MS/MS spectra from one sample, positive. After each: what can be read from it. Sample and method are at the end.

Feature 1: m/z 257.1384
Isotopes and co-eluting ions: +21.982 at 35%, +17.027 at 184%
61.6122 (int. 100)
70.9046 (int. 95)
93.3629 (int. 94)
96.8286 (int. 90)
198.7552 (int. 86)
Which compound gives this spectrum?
Ion formula probably C13H21O5+. Another ion of the same compound would help confirm this. Much of the strong signal is not assigned to this ion. It comes off at 7.9 min. Collision energy 30.

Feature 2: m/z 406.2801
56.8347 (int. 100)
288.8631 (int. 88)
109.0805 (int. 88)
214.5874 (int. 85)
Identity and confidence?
Ion formula probably C20H40NO7+. Another ion of the same compound would help confirm this. Much of the strong signal is not assigned to this ion. The spectrum may be mixed. It comes off at 7.9 min. Collision energy 30.

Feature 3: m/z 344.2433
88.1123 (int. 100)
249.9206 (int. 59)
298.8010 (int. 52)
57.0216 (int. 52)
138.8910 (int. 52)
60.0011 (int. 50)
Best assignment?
Ion formula probably C18H34NO5+. This scan alone may not settle the call. Much of the strong signal is not assigned to this ion. The spectrum may be mixed. It comes off at 7.9 min. Collision energy 30.

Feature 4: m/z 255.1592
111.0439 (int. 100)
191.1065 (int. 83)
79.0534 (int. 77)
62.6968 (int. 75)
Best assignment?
Ion formula probably C14H23O4+. The spectrum may be mixed. It comes off at 7.9 min. Collision energy 30.
Peak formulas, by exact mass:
79.0534 C6H7+
111.0439 C6H7O2+
191.1065 C12H15O2+ (C2H8O2 lost)
Ranked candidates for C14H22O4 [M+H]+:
ethyl 7-(3-hydroxy-5-oxocyclopenten-1-yl)heptanoate, CCOC(=O)CCCCCCC1=CC(O)CC1=O: 18%
CCOC(=O)C=CC1CCOC2(CCCCC2)O1: 5%
something else: 77%

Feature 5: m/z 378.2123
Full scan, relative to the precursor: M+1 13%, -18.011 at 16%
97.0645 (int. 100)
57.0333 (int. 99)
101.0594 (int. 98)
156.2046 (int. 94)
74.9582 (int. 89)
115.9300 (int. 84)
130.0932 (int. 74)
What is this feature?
Ion formula probably C17H32NO8+. This scan alone may not settle the call. Much of the strong signal is not assigned to this ion. It comes off at 7.9 min. Collision energy 30.

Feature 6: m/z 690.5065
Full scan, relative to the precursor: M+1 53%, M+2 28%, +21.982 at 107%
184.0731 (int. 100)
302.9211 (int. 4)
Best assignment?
Ion C37H73NO8P+, likely [M+H]+ of C37H72NO8P; structure open. Class: Glycerophospholipids. This scan alone may not settle the call. It comes off at 7.9 min. Collision energy 30.
Peak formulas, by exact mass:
184.0731 C5H15NO4P+

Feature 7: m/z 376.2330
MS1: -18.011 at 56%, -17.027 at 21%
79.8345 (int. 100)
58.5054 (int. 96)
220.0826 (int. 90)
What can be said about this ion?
Ion formula probably C18H34NO7+. This scan alone may not settle the call. Much of the strong signal is not assigned to this ion. It comes off at 7.9 min. Collision energy 30.

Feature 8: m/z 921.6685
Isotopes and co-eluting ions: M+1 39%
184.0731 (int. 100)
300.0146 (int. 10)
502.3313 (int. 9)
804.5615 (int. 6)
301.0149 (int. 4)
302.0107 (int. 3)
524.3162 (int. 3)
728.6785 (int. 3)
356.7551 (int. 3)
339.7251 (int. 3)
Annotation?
Likely the lipid PC 44:7;O (C52H90NO9P, [M+NH4]+). It comes off at 7.9 min. Collision energy 30.
Peak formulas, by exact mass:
184.0731 C5H15NO4P+
502.3313 C33H44NO3+

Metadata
Sample origin: Caenorhabditis elegans
Instrument: Thermo Orbitrap ID-X Tribrid
Study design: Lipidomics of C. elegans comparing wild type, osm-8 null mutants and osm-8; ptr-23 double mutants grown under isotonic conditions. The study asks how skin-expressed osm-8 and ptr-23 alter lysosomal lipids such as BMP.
This injection: genotype: wild type; method: positive mode lipidomics, C18; time: day 1 adult; material: whole worms (day 1 adults); medium: NGM plates with OP50, 51 mM NaCl
Project: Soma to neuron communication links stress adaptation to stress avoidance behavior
